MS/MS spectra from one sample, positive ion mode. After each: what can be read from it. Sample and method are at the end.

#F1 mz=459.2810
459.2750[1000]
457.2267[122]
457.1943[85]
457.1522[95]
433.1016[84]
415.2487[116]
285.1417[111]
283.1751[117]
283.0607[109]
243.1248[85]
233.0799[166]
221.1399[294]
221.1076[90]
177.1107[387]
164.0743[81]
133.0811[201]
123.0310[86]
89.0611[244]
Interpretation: [M+H]+ of C20H42O11, probably decaethylene glycol, OCCOCCOCCOCCOCCOCCOCCOCCOCCOCCO. Observed at 160 s.

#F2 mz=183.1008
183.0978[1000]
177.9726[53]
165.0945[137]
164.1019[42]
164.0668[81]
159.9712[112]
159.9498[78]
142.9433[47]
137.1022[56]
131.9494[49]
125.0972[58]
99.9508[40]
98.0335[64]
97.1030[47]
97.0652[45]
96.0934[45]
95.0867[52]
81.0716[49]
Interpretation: Small ions: 97.1030 C7H13+, 95.0867 C7H11+. Observed at 164 s.

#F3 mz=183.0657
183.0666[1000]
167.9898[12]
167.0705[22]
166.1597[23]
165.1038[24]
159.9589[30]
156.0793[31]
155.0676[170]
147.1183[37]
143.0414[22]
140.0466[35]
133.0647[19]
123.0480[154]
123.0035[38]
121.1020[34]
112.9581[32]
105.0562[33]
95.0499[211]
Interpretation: Tentatively Syringaldehyde, COc1cc(C=O)cc(OC)c1O or a related isomer (C9H10O4, [M+H]+). Observed at 158 s.

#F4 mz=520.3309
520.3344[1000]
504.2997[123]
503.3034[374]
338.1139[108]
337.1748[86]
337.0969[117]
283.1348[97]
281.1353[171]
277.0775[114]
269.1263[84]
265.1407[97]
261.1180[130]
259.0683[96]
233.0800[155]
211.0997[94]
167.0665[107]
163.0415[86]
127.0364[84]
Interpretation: Tentative composition C22H50NO12+. This scan alone may not settle the call. (p = 0.72). Observed at 167 s.
Fragment ions: m/z 233.0800 C13H13O4+; m/z 265.1407 C15H21O4+; m/z 277.0775 C7H17O11+; m/z 283.1348 C18H19O3+; m/z 503.3034 C22H47O12+; m/z 504.2997 C21H46NO12+; m/z 520.3344 C22H50NO12+ (precursor)

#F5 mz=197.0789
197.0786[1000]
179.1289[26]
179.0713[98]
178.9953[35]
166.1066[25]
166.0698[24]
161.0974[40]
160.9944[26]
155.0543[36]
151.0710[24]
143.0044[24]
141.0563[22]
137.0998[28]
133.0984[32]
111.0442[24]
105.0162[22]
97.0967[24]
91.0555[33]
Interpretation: Composition C8H14NaO4+; not identified further. This ion alone may not settle the call. Observed at 159 s.

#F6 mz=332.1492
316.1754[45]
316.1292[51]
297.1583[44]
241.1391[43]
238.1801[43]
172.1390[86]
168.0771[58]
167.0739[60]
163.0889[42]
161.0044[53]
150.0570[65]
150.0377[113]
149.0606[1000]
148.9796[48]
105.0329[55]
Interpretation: Tentative composition C18H22NO5+. (p = 0.60). Observed at 163 s.
Fragment ions: m/z 105.0329 C7H5O+; m/z 149.0606 C9H9O2+

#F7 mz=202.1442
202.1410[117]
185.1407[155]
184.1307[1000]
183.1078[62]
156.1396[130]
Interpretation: Composition C10H20NO3+; not identified further. This scan alone may not settle the call. Observed at 164 s.

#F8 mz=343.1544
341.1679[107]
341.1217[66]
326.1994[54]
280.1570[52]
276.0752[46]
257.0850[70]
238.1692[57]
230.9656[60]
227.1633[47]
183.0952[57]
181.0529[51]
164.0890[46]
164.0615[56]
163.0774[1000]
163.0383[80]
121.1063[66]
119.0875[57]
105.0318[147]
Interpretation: Tentative composition C20H23O5+. Some main peaks are unassigned, so the spectrum may be mixed. Observed at 155 s.

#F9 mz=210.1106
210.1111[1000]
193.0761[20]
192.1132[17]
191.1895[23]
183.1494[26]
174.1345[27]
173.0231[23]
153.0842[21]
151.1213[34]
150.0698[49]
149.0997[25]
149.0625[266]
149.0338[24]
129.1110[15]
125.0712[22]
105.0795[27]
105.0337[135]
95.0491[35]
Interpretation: Tentative composition C11H16NO3+. This scan alone may not settle the call. Observed at 151 s.

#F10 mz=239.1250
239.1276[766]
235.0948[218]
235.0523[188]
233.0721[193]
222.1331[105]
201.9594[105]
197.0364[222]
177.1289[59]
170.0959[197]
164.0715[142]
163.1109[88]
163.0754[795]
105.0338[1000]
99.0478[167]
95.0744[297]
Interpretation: Composition C13H19O4+; not identified further. This scan alone may not settle the call. Observed at 152 s.

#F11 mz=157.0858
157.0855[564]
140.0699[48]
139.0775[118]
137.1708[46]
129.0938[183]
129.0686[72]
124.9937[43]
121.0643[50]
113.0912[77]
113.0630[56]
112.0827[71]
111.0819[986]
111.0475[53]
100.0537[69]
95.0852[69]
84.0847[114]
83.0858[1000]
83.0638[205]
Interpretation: Composition C8H13O3+; not identified further. This scan alone may not settle the call. (p = 0.98). Observed at 158 s.
Fragment ions: m/z 83.0858 C6H11+; m/z 95.0852 C7H11+; m/z 111.0819 C7H11O+; m/z 121.0643 C8H9O+; m/z 157.0855 C8H13O3+ (precursor)
Ranked candidates: 12% Suberic acid, O=C(O)CCCCCCC(=O)O as [M+H-H2O]+; 6% 3,3,5-trimethyloxane-2,6-dione, CC1CC(C)(C)C(=O)OC1=O as [M+H]+; 4% 3,3,5,5-tetramethyloxolane-2,4-dione, CC1(C)OC(=O)C(C)(C)C1=O as [M+H]+; 78% something else

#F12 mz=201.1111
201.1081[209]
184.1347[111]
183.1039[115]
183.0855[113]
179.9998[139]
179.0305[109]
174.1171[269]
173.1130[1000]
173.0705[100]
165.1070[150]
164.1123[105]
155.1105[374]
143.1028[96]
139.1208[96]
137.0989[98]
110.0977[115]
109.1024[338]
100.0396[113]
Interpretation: Composition C10H17O4+; not identified further. This scan alone may not settle the call. Observed at 170 s.

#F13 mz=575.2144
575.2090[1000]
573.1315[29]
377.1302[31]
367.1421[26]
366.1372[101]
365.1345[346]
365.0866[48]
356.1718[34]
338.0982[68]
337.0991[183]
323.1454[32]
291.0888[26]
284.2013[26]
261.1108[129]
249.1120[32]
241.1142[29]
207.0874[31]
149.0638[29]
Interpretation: Tentative composition C27H36NaO12+. This scan alone may not settle the call. (p = 0.52). Observed at 170 s.
Fragment ions: m/z 207.0874 C8H15O6+; m/z 291.0888 C15H15O6+; m/z 365.1345 C20H22NaO5+; m/z 575.2090 C27H36NaO12+ (precursor)

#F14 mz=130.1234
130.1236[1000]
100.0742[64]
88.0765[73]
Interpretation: Tentative composition C7H16NO+. This scan alone may not settle the call. (p = 0.71). Observed at 165 s.
Fragment ions: m/z 88.0765 C4H10NO+; m/z 100.0742 C5H10NO+; m/z 130.1236 C7H16NO+ (precursor)

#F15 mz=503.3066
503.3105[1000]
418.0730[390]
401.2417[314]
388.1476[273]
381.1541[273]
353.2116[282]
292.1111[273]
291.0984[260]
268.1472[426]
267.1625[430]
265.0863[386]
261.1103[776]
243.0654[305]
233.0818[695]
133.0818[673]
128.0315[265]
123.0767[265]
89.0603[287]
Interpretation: Composition C22H47O12+; not identified further. This scan alone may not settle the call. Observed at 167 s.

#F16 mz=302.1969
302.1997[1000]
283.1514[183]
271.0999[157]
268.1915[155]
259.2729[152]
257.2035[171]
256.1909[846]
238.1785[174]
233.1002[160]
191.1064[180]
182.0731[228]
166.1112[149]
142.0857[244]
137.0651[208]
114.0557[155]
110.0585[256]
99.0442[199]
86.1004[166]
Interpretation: Tentative composition C15H28NO5+. Observed at 160 s.

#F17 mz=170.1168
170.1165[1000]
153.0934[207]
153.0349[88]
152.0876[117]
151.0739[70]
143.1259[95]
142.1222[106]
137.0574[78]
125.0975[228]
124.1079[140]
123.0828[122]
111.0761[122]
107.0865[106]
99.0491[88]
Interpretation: Composition C9H16NO2+; not identified further. Observed at 150 s.

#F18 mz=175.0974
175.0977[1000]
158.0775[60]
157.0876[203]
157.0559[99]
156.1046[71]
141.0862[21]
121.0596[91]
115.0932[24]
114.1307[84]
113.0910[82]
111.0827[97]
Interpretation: Tentative composition C8H15O4+. This scan alone may not settle the call. Observed at 159 s.

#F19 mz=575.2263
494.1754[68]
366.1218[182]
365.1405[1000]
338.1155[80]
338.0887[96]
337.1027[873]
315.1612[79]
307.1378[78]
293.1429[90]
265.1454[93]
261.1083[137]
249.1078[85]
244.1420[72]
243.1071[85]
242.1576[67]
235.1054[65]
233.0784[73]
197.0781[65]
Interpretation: Ion C31H36NaO9+, likely [M+Na]+ of C31H36O9; structure open. This scan alone may not settle the call. (p = 0.72). Observed at 169 s.
Fragment ions: m/z 197.0781 C8H14NaO4+; m/z 243.1071 C8H19O8+; m/z 249.1078 C12H18NaO4+; m/z 261.1083 C13H18NaO4+; m/z 265.1454 C15H21O4+; m/z 315.1612 C19H23O4+; m/z 337.1027 C18H18NaO5+; m/z 365.1405 C22H21O5+

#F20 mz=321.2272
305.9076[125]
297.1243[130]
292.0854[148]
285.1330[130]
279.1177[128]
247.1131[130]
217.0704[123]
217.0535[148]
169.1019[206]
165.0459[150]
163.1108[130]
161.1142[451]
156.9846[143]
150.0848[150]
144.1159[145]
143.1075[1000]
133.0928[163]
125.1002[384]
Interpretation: Composition C16H33O6+; not identified further. This scan alone may not settle the call. Some main peaks are unassigned, so the spectrum may be mixed. Observed at 163 s.

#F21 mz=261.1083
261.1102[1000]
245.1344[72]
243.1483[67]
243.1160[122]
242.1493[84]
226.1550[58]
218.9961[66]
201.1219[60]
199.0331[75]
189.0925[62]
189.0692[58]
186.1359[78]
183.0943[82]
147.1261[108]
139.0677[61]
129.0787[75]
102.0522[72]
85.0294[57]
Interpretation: Tentative composition C13H18NaO4+. This ion alone may not settle the call. Observed at 168 s.

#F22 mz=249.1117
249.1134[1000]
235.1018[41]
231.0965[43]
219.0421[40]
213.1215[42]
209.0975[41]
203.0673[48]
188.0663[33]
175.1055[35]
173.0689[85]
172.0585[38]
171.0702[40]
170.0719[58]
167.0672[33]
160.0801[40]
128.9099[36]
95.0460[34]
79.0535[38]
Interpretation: Tentative composition C14H17O4+. This scan alone may not settle the call. Observed at 169 s.

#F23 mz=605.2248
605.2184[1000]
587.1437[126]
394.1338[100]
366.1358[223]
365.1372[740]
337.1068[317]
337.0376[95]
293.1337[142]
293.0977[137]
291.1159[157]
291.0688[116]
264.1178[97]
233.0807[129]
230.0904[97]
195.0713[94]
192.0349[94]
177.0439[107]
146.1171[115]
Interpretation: Tentatively Lyoniresinol 9'-glucoside, COc1cc(C2c3c(cc(OC)c(O)c3OC)CC(CO)C2COC2OC(CO)C(O)C(O)C2O)cc(OC)c1O or a related isomer (C28H38O13, [M+Na]+). This scan alone may not settle the call. (p = 0.51). Observed at 163 s.
Fragment ions: m/z 337.1068 C18H18NaO5+; m/z 365.1372 C20H22NaO5+; m/z 605.2184 C28H38NaO13+ (precursor)
Ranked candidates for C28H38O13 [M+Na]+: 51% Lyoniresinol 9'-glucoside, COc1cc(C2c3c(cc(OC)c(O)c3OC)CC(CO)C2COC2OC(CO)C(O)C(O)C2O)cc(OC)c1O; 49% something else

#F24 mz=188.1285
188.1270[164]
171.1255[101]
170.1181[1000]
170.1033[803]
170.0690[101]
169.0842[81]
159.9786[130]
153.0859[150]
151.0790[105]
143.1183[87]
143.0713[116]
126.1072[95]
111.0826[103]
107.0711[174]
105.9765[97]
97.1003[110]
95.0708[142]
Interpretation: Ion C9H18NO3+, likely [M+H]+ of C9H17NO3; structure open. Observed at 153 s.

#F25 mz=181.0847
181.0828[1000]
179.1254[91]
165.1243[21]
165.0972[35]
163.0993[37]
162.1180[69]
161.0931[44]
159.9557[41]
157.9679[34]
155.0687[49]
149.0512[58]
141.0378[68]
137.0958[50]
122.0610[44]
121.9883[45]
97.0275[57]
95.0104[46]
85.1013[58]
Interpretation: Mass differences fit CO2 to 137.0958. Small ions: 85.1013 C6H13+. Observed at 168 s.

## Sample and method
Species: Homo sapiens
MS platform: maXis
Sample: extract: 80% methanol; material: skin swab; treatment: decomposition of donor body outdoors; clinical group: deceased; method: reverse phase C18, positive ESI, maXis II
Dataset: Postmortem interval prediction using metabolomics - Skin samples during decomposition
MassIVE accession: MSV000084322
